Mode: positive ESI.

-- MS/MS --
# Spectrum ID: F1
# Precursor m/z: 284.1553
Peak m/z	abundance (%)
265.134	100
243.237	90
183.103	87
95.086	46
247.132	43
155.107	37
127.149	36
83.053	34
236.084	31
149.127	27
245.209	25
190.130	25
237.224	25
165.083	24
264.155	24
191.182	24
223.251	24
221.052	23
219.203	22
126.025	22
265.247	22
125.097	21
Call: Small ions: 149.127 C6H17N2O2+, 127.149 C9H19+, 125.097 C8H13O+. No confident formula. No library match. Retention 2.7 min.

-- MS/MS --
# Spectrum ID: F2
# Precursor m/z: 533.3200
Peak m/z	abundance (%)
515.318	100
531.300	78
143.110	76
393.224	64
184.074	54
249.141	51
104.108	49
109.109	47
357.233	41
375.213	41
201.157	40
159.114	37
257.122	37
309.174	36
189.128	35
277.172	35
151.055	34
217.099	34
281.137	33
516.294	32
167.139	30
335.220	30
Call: Neutral losses: NH3 to 516.294. Small ions: 104.108 C5H14NO+. Often a marker: 104.108 (choline); isomers are possible. No confident formula. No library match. Retention 4.9 min.

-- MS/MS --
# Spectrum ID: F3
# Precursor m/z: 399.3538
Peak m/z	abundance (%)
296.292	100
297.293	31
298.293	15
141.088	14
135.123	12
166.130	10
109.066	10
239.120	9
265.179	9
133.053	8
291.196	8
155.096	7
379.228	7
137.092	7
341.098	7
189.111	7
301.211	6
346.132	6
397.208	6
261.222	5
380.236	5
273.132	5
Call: Likely formula C23H46N2O3 ([M+H]+, ion C23H47N2O3+). This scan alone may not settle the call. Retention 5.8 min.
Ranked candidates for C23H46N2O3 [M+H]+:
- 0.39 pendecamaine, CCCCCCCCCCCCCCCC(=O)NCCC[N+](C)(C)CC(=O)[O-]
- 0.61 something else

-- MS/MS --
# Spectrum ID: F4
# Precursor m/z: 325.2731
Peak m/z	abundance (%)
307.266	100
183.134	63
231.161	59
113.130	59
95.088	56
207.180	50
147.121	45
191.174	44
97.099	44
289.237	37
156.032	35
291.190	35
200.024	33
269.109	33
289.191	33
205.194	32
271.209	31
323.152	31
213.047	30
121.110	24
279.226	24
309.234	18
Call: Ion formula probably C20H37O3+. Much of the strong signal is not assigned to this ion. Retention 5.9 min.

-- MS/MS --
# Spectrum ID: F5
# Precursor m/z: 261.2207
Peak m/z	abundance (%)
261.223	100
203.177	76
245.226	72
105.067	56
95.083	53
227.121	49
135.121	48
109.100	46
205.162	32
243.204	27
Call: Ion formula probably C18H29O+. Retention 6.2 min.

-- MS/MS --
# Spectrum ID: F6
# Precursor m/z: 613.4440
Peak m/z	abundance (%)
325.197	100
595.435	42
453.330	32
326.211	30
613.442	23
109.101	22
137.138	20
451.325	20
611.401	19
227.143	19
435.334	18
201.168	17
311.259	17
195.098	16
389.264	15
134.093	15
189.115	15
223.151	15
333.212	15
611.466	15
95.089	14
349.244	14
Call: Neutral losses: H2O to 595.435. Small ions: 109.101 C8H13+. Ranked ion formulas (unconfirmed): C33H61N2O8+ 0.43. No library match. Retention 6.8 min.

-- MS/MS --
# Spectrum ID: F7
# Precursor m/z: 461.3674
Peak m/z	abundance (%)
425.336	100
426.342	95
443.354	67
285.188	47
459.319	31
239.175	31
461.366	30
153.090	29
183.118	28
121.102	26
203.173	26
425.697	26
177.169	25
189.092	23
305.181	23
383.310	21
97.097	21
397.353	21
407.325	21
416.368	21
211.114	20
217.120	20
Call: Neutral losses: CH2O2 + H2O to 397.353. Small ions: 121.102 C9H13+. No confident formula. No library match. Retention 7.3 min.

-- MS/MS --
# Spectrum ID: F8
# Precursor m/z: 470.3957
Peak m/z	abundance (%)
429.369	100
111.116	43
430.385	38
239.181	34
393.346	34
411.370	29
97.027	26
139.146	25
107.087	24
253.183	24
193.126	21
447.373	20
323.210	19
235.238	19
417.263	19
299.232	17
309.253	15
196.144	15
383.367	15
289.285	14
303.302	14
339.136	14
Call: Small ions: 111.116 C8H15+, 107.087 C8H11+. No confident formula. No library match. Retention 8.9 min.

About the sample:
Instrument: maXis
Study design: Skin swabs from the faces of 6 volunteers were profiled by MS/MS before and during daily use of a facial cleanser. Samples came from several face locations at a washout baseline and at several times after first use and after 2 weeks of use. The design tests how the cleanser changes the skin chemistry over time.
Run type: blank
Dataset: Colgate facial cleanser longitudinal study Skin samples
